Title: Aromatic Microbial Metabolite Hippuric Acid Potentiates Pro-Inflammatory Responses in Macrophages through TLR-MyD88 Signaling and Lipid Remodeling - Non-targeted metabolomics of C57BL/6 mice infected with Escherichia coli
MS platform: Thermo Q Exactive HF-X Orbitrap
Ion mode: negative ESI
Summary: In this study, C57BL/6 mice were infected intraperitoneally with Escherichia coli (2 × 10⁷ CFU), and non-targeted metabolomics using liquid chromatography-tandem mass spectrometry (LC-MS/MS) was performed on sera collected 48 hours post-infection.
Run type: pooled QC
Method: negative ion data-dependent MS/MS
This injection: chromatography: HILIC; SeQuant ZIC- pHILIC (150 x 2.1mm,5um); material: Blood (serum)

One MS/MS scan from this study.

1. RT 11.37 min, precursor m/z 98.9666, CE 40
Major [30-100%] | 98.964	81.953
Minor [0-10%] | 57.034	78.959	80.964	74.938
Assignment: Reads as inorganic or metal-containing ion. The spectrum may be mixed.
